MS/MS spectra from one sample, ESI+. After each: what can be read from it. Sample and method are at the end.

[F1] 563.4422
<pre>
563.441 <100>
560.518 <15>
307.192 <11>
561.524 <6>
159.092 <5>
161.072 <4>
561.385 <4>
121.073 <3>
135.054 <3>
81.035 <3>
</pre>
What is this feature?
No confident match or formula. Eluted at 697 s.

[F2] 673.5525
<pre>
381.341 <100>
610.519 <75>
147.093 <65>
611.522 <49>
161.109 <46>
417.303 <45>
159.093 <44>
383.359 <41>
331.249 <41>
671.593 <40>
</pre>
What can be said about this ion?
Unknown. Eluted at 631 s.

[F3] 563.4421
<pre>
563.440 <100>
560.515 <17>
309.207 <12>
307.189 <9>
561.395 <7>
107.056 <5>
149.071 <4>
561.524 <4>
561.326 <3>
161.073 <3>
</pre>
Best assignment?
Unassigned. Eluted at 695 s.

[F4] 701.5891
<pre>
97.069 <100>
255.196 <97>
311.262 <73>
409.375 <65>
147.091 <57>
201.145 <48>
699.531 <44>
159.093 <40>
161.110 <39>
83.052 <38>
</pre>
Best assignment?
Not annotated. Eluted at 635 s.

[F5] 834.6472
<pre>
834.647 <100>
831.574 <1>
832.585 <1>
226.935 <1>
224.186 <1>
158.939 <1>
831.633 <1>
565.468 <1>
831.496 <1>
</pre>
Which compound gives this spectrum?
Best ion formula, uncertain: C47H89NNaO9+. This ion alone may not settle the call. Eluted at 674 s.

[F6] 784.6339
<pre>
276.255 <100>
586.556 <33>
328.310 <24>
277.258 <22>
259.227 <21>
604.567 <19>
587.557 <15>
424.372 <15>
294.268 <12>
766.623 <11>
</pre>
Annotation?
Precursor loses H2O to 766.623, C6H12O6 to 604.567. Eluted at 630 s.

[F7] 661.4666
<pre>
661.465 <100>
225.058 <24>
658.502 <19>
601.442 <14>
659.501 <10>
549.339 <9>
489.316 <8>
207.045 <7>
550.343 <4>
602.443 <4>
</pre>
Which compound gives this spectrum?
Best ion formula, uncertain: C37H66NaO8+. Eluted at 612 s.

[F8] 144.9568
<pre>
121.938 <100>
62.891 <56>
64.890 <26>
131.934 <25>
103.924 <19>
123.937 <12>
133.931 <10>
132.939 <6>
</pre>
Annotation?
Likely inorganic or metal-containing ion. (p = 0.80). Eluted at 716 s.

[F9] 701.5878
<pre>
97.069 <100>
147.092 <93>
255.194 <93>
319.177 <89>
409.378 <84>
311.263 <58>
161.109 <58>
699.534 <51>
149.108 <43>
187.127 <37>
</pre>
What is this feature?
By mass alone: 149.108 C9H13N2+. Eluted at 636 s.

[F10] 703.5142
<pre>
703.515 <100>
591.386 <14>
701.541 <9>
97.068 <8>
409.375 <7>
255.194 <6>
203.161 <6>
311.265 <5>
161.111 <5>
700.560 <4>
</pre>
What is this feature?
Unassigned. Eluted at 655 s.

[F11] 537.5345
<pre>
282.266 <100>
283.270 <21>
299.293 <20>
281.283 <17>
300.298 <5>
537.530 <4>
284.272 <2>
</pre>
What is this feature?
Ranked ion formulas (unconfirmed): C34H69N2O2+ (score 0.28, explains 52%). Eluted at 669 s.

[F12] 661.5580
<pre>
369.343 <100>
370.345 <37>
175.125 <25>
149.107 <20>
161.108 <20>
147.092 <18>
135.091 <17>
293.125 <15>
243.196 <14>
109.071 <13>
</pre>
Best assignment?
By mass alone: 149.107 C9H13N2+, 135.091 C8H11N2+. Eluted at 685 s.

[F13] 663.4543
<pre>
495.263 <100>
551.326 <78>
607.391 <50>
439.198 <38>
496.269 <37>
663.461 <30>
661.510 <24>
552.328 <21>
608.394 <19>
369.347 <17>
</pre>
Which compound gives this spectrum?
Composition C42H64O4P+; not identified further. This scan alone may not settle the call. Eluted at 665 s.

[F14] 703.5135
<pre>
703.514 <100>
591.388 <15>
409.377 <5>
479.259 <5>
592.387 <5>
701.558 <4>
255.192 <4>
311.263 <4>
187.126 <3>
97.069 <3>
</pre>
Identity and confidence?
Unknown. Eluted at 652 s.

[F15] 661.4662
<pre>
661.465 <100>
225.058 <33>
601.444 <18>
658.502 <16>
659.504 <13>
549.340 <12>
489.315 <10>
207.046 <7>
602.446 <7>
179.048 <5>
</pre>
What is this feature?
Best ion formula, uncertain: C37H66NaO8+. Eluted at 614 s.

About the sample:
Species: Sarcophyton glaucum
Instrument: maXis
Setting: Siaies Tunnel
Strain: S. glaucum clade D
Latitude and longitude as deposited: 7.31 N, 134.23 E
Material: soft coral crude extract
Extract: dichloromethane-methanol (1:1)
Method: C18 reverse phase, ESI positive, maXis
Project: Sarcophyton coral samples from Palau
